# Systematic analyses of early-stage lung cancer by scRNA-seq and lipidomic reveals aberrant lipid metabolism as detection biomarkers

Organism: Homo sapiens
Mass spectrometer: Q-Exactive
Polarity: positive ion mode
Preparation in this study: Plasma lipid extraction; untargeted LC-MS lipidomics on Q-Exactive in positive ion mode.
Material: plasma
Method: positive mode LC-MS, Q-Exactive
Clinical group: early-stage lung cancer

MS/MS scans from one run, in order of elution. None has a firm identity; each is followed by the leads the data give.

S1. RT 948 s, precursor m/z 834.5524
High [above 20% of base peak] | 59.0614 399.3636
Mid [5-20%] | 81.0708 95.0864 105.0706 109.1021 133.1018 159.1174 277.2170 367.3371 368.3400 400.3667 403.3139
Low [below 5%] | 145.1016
Fragments with one fitting formula: 159.1174 C12H15+, 133.1018 C10H13+, 109.1021 C8H13+, 105.0706 C8H9+, 95.0864 C7H11+, 81.0708 C6H9+, 59.0614 C2H7N2+. No formula scored well. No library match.

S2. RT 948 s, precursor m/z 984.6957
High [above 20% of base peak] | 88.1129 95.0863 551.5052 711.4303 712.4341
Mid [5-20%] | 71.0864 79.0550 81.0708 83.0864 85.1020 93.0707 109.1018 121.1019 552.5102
Fragments with one fitting formula: 121.1019 C9H13+, 109.1018 C8H13+, 95.0863 C7H11+, 93.0707 C7H9+, 88.1129 C5H14N+, 85.1020 C6H13+, 83.0864 C6H11+, 81.0708 C6H9+, 79.0550 C6H7+, 71.0864 C5H11+. No formula scored well. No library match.

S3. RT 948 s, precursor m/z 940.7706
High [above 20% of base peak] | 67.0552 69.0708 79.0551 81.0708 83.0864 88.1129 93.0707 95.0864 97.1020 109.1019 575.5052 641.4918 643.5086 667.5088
Fragments with one fitting formula: 109.1019 C8H13+, 97.1020 C7H13+, 95.0864 C7H11+, 93.0707 C7H9+, 88.1129 C5H14N+, 83.0864 C6H11+, 81.0708 C6H9+, 79.0551 C6H7+, 69.0708 C5H9+, 67.0552 C5H7+. No formula scored well. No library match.

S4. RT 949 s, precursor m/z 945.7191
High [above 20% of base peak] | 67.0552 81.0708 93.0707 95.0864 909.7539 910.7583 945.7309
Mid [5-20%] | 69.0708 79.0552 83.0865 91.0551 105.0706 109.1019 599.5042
Fragments with one fitting formula: 109.1019 C8H13+, 105.0706 C8H9+, 95.0864 C7H11+, 93.0707 C7H9+, 91.0551 C7H7+, 83.0865 C6H11+, 81.0708 C6H9+, 79.0552 C6H7+, 69.0708 C5H9+, 67.0552 C5H7+. Often a marker: 91.0551 (benzyl or tropylium); isomers are possible. No formula scored well. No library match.

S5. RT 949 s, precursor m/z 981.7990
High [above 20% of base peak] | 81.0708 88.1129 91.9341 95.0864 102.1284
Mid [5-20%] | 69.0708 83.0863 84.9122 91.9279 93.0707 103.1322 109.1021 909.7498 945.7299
Fragments with one fitting formula: 109.1021 C8H13+, 102.1284 C6H16N+, 95.0864 C7H11+, 93.0707 C7H9+, 88.1129 C5H14N+, 83.0863 C6H11+, 81.0708 C6H9+, 69.0708 C5H9+. No formula scored well. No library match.

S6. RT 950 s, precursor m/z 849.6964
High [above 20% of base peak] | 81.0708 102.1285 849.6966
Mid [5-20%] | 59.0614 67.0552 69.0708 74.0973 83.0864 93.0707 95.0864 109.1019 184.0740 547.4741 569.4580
Ion formula C53H94NaO6+; adduct and structure open. Likely class: Glycerolipids.
Peaks: m/z 67.0552 C5H7+; m/z 69.0708 C5H9+; m/z 81.0708 C6H9+; m/z 83.0864 C6H11+; m/z 93.0707 C7H9+; m/z 95.0864 C7H11+; m/z 109.1019 C8H13+; m/z 184.0740 C9H12O4+•; m/z 849.6966 C53H94NaO6+ precursor

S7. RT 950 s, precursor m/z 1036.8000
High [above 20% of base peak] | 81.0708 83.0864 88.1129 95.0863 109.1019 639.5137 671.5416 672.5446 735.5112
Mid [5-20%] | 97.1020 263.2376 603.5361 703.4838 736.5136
Fragments with one fitting formula: 109.1019 C8H13+, 97.1020 C7H13+, 95.0863 C7H11+, 88.1129 C5H14N+, 83.0864 C6H11+, 81.0708 C6H9+. No formula scored well. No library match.

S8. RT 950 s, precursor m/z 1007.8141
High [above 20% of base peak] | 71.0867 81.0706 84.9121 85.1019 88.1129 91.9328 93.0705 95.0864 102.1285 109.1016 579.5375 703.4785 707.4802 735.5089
Fragments with one fitting formula: 109.1016 C8H13+, 102.1285 C6H16N+, 95.0864 C7H11+, 93.0705 C7H9+, 88.1129 C5H14N+, 85.1019 C6H13+, 81.0706 C6H9+, 71.0867 C5H11+. No formula scored well. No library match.
